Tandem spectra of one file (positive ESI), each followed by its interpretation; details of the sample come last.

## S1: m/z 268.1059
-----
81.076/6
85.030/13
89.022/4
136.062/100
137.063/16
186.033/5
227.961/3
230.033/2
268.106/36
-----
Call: Tentatively Adenosine, Nc1ncnc2c1ncn2C1OC(CO)C(O)C1O or a related isomer (C10H13N5O4, [M+H]+). A better scan would help confirm this. Retention 0.3 min.
Possible structures for C10H13N5O4 [M+H]+ (probability): Adenosine, Nc1ncnc2c1ncn2C1OC(CO)C(O)C1O: 30%; 4-(6-aminopurin-9-yl)-2-(hydroxymethyl)oxolane-3,4-diol, Nc1ncnc2c1ncn2C1(O)COC(CO)C1O: 3%; something else: 67%

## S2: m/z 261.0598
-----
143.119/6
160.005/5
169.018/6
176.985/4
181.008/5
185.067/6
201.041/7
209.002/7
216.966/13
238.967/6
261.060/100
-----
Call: Tentative composition C8H14NaO8+. A better scan would help confirm this. Retention 0.4 min.

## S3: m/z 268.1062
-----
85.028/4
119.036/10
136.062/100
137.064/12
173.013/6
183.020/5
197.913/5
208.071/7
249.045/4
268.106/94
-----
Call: Peaks explained: 208.071 C9H10N3O3+, 136.062 C5H6N5+. Likely Adenosine, Nc1ncnc2c1ncn2C1OC(CO)C(O)C1O (C10H13N5O4, [M+H]+). Retention 0.5 min.
Possible structures for C10H13N5O4 [M+H]+ (probability): Adenosine, Nc1ncnc2c1ncn2C1OC(CO)C(O)C1O: 74%; something else: 26%

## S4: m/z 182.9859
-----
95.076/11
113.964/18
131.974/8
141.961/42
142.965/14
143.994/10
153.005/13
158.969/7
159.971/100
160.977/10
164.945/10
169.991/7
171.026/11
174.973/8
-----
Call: Reads as inorganic or metal-containing ion. Retention 0.6 min.

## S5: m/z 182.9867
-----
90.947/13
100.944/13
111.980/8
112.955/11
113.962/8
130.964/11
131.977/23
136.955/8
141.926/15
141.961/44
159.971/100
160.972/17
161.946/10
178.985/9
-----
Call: Reads as inorganic or metal-containing ion. Retention 0.6 min.

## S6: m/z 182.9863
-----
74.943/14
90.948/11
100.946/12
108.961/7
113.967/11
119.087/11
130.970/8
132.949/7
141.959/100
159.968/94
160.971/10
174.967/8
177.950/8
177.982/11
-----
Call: Reads as inorganic or metal-containing ion. Retention 0.8 min.

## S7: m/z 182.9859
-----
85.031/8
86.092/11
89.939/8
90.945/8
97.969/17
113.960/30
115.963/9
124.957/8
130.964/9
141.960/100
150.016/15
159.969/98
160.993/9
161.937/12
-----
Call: Tentative composition C9H4NaOS+. A better scan would help confirm this. Some main peaks are unassigned, so the spectrum may be mixed. Retention 0.8 min.

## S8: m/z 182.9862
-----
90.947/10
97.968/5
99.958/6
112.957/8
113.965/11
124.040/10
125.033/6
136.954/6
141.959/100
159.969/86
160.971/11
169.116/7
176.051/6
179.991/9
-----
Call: Reads as inorganic or metal-containing ion. Retention 0.9 min.

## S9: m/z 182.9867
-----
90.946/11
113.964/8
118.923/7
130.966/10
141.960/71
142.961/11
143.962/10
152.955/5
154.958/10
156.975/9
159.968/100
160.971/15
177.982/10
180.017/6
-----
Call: Reads as inorganic or metal-containing ion. Retention 1.0 min.

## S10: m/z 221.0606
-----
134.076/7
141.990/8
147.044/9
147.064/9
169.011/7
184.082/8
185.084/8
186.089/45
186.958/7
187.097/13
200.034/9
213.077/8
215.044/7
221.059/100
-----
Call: The ion is C10H10ClN4+. A better scan would help confirm this. Retention 1.3 min.

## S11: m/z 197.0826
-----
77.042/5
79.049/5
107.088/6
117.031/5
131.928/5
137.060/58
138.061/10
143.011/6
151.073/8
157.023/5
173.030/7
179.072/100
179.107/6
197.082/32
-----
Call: The ion is C10H13O4+. A better scan would help confirm this. Retention 1.9 min.

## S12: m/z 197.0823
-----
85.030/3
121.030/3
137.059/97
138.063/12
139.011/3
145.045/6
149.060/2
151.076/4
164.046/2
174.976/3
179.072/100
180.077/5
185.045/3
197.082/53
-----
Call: The ion is C10H13O4+. A better scan would help confirm this. Retention 2.0 min.

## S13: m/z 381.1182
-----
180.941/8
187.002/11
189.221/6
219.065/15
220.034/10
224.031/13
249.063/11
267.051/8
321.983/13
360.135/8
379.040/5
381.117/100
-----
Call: Tentative composition C16H22NaO9+. A better scan would help confirm this. Retention 2.0 min.

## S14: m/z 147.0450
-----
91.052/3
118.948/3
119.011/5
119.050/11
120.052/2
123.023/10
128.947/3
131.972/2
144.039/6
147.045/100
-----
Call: Tentative composition C9H7O2+. A better scan would help confirm this. Retention 2.1 min.

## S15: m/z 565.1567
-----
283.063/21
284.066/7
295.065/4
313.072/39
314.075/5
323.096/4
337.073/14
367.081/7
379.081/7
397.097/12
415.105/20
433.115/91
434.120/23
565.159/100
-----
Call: Assigned ions: 415.105 C14H23O14+, 397.097 C14H21O13+, 367.081 C20H15O7+, 337.073 C12H17O11+, 323.096 C12H19O10+, 313.072 C17H13O6+. The ion is C26H29O14+. Retention 2.2 min.

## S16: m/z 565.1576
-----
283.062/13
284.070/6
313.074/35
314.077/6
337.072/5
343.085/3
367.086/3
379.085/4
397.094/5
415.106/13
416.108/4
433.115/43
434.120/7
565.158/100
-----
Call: Main product ions: 433.115 C21H21O10+, 415.106 C14H23O14+, 313.074 C10H17O11+. Tentatively Isovitexin 2''-O-arabinoside, O=c1cc(-c2ccc(O)cc2)oc2cc(O)c(C3OC(CO)C(O)C(O)C3OC3OCC(O)C(O)C3O)c(O)c12 or a related isomer (C26H28O14, [M+H]+). Retention 2.3 min.

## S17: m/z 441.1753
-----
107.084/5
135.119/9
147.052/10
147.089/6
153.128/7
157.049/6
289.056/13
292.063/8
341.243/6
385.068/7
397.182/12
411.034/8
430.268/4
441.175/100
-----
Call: Tentative composition C19H30NaO10+. A better scan would help confirm this. Retention 2.5 min.

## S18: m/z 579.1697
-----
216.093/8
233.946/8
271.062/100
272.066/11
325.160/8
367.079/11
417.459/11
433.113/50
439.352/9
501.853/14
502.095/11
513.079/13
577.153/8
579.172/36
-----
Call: Tentative composition C27H31O14+. A better scan would help confirm this. Retention 2.7 min.

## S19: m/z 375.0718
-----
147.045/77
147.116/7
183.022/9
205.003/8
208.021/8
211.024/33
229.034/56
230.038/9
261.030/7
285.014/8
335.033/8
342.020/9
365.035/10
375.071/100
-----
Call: Tentative composition C16H16NaO9+. A better scan would help confirm this. Retention 2.9 min.
Possible structures for C16H16O9 [M+Na]+ (probability): COC(=O)CC(C(=O)O)C(OC(=O)C=Cc1ccc(O)cc1)C(=O)O: 18%; something else: 82%

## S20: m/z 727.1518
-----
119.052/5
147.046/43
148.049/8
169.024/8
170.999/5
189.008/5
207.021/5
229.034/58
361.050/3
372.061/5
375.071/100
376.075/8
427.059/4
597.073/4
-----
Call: Fragments: 229.034 C9H9O7+, 169.024 C9H6NaO2+. Tentative composition C32H32NaO18+. Retention 2.9 min.

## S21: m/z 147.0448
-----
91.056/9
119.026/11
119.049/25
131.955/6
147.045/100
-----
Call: The ion is C9H7O2+. Retention 3.0 min.

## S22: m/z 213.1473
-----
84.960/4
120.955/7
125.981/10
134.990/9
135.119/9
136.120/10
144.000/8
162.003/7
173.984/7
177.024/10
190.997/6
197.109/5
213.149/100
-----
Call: Tentative composition C12H21O3+. A better scan would help confirm this. Retention 3.9 min.

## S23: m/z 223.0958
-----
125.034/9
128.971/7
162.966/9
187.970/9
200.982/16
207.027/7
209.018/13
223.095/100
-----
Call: Tentative composition C12H15O4+. A better scan would help confirm this. Retention 4.8 min.

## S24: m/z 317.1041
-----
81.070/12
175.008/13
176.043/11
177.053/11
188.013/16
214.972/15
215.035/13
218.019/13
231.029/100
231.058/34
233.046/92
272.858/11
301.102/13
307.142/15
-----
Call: The ion is C17H17O6+. A better scan would help confirm this. Retention 5.1 min.

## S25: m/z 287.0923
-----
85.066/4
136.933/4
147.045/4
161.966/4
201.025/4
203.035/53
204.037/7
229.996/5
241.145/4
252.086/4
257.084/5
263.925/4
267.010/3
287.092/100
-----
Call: C16H15O5+; most likely C16H14O5 as [M+H]+. No structure assigned. Likely class: Coumarins and derivatives. Retention 5.1 min.
Possible structures for C16H14O5 [M+H]+ (probability): Oxypeucedanin, CC1(C)OC1COc1cc(=O)oc2cc3occc3cc12: 10%; something else: 90%

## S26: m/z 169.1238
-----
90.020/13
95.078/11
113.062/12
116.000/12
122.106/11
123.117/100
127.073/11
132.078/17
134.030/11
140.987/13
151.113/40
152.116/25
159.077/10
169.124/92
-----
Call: Precursor loses H2O to 151.113, CH2O2 to 123.117. Retention 5.3 min.

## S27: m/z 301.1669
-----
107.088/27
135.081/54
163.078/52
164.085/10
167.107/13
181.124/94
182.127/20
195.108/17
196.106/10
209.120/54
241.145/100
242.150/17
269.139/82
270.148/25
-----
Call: Precursor loses CH4O to 269.139, C2H4O2 to 241.145. Retention 5.7 min.

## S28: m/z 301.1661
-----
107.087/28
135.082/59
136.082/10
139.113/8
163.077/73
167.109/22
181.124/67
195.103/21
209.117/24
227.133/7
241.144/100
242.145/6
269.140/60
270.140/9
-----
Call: The ion is C15H25O6+. A better scan would help confirm this. Retention 5.7 min.

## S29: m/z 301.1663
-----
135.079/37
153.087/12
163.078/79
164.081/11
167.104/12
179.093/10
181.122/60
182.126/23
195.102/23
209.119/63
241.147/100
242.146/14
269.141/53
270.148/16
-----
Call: Tentative composition C15H25O6+. This ion alone may not settle the call. Some main peaks are unassigned, so the spectrum may be mixed. Retention 5.7 min.

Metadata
Source: Citrus medica
MS platform: maXis 4G
Run details: material: leaf; extract: ethanol; strain: Citron
Title: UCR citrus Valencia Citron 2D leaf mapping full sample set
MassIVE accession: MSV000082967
